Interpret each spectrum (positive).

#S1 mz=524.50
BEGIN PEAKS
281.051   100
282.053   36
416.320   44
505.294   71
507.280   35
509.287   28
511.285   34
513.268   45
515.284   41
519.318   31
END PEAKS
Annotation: Reads as siloxane background ion. A better scan would help confirm this. Estimated probability 0.93. Retention 15.1 min.

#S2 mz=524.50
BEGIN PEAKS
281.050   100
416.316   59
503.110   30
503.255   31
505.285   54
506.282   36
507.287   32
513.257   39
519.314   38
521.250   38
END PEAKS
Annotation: Reads as siloxane background ion. A better scan would help confirm this. Estimated probability 0.93. Retention 15.1 min.

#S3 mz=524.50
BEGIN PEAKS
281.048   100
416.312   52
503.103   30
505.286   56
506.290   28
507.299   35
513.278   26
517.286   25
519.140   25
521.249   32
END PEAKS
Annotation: Reads as siloxane background ion. A better scan would help confirm this. Estimated probability 0.93. Retention 15.1 min.

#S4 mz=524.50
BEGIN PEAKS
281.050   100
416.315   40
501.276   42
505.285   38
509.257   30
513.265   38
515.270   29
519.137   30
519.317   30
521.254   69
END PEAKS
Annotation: Reads as siloxane background ion. A better scan would help confirm this. Estimated probability 0.93. Retention 15.2 min.

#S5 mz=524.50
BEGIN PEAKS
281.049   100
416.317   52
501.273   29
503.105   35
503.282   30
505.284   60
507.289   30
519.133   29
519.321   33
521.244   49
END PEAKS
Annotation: Reads as siloxane background ion. A better scan would help confirm this. Estimated probability 0.93. Retention 15.2 min.

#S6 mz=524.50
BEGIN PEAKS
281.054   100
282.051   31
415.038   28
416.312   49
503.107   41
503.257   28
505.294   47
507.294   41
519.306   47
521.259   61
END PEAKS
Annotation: Reads as siloxane background ion. A better scan would help confirm this. Estimated probability 0.93. Retention 15.2 min.

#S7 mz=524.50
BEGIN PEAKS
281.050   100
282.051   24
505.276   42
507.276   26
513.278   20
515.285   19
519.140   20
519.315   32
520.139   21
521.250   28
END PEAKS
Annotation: Reads as siloxane background ion. A better scan would help confirm this. Estimated probability 0.93. Retention 15.2 min.

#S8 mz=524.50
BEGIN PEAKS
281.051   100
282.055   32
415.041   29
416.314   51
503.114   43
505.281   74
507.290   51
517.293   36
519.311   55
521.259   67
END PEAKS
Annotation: Reads as siloxane background ion. A better scan would help confirm this. Estimated probability 0.93. Retention 15.2 min.

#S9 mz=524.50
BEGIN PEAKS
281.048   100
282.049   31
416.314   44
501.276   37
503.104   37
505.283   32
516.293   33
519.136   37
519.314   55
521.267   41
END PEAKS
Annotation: Reads as siloxane background ion. A better scan would help confirm this. Estimated probability 0.93. Retention 15.2 min.

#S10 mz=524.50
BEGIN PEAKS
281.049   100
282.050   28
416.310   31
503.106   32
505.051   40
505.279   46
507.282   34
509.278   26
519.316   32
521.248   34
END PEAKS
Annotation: Reads as siloxane background ion. A better scan would help confirm this. Estimated probability 0.93. Retention 15.2 min.

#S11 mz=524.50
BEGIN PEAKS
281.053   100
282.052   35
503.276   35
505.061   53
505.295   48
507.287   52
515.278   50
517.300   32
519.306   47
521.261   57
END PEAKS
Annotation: Reads as siloxane background ion. A better scan would help confirm this. Estimated probability 0.93. Retention 15.2 min.

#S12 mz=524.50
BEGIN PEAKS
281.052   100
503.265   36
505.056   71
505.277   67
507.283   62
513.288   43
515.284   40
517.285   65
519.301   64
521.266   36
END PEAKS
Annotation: Reads as siloxane background ion. A better scan would help confirm this. Estimated probability 0.93. Retention 15.2 min.

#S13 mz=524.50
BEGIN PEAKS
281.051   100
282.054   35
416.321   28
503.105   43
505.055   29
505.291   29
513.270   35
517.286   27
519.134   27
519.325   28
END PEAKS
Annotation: Reads as siloxane background ion. A better scan would help confirm this. Estimated probability 0.93. Retention 15.3 min.

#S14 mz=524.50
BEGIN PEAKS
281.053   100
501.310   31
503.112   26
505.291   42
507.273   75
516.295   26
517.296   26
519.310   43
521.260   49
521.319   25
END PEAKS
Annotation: Reads as siloxane background ion. A better scan would help confirm this. Estimated probability 0.93. Retention 15.3 min.

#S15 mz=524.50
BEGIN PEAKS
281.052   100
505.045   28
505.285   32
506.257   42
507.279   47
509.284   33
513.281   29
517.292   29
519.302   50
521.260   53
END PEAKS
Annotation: Reads as siloxane background ion. A better scan would help confirm this. Estimated probability 0.93. Retention 15.3 min.

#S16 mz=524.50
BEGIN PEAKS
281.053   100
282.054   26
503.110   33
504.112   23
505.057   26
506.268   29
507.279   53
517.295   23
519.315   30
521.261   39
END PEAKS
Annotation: Reads as siloxane background ion. A better scan would help confirm this. Estimated probability 0.93. Retention 15.3 min.

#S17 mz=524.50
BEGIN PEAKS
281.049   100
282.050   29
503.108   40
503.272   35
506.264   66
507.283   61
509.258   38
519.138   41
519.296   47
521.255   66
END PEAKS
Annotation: Reads as siloxane background ion. A better scan would help confirm this. Estimated probability 0.93. Retention 15.3 min.

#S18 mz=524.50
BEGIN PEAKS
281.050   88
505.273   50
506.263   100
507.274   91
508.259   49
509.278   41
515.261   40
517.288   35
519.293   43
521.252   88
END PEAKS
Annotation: Reads as siloxane background ion. A better scan would help confirm this. Estimated probability 0.93. Retention 15.3 min.

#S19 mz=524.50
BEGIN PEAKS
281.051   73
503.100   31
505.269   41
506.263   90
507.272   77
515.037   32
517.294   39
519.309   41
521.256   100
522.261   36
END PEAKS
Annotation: Reads as siloxane background ion. A better scan would help confirm this. Estimated probability 0.93. Retention 15.3 min.

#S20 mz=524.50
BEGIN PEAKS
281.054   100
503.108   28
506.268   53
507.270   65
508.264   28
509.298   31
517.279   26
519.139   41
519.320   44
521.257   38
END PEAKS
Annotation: Reads as siloxane background ion. A better scan would help confirm this. Estimated probability 0.93. Retention 15.4 min.

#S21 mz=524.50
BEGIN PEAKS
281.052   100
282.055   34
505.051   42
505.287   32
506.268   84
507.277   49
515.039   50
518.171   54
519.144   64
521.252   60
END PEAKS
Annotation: Reads as siloxane background ion. A better scan would help confirm this. Estimated probability 0.93. Retention 15.4 min.

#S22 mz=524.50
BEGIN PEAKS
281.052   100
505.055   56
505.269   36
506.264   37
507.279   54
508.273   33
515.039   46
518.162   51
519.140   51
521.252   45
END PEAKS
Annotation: Reads as siloxane background ion. A better scan would help confirm this. Estimated probability 0.93. Retention 15.4 min.

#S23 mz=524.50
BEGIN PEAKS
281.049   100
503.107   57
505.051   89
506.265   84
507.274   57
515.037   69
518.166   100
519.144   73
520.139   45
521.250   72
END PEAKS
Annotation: Reads as siloxane background ion. A better scan would help confirm this. Estimated probability 0.93. Retention 15.4 min.

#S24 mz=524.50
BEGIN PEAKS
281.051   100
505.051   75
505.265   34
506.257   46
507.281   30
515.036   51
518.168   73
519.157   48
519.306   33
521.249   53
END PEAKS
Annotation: Reads as siloxane background ion. A better scan would help confirm this. Estimated probability 0.93. Retention 15.4 min.

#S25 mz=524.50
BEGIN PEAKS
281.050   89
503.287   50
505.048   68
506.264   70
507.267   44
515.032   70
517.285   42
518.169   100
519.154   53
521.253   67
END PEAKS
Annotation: Reads as siloxane background ion. A better scan would help confirm this. Estimated probability 0.93. Retention 15.4 min.

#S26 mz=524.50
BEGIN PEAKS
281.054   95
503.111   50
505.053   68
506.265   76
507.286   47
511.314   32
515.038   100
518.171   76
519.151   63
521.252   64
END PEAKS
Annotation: Reads as siloxane background ion. A better scan would help confirm this. Estimated probability 0.93. Retention 15.4 min.

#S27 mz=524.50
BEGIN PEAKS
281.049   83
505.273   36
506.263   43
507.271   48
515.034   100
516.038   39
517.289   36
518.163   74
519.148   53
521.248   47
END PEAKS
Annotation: Reads as siloxane background ion. A better scan would help confirm this. Estimated probability 0.93. Retention 15.4 min.

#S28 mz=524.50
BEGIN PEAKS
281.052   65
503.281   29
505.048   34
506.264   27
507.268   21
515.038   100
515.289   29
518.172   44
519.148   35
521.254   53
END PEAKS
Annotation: Reads as siloxane background ion. A better scan would help confirm this. Estimated probability 0.93. Retention 15.5 min.

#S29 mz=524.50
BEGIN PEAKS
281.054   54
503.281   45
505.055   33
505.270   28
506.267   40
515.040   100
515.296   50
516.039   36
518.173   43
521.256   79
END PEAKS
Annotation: Reads as siloxane background ion. A better scan would help confirm this. Estimated probability 0.93. Retention 15.5 min.

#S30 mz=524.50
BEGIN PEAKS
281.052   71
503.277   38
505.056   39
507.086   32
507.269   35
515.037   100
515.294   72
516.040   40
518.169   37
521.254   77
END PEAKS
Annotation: Reads as siloxane background ion. A better scan would help confirm this. Estimated probability 0.93. Retention 15.5 min.

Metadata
Sample origin: Homo sapiens
Instrument: TripleTOF 5600+
Sample: clinical group: NASH without carcinoma; method: SWATH positive mode; material: serum
Title: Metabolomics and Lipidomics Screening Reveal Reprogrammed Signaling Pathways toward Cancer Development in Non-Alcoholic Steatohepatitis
Tags: NASH, HCC, Cancer, Metabolomics
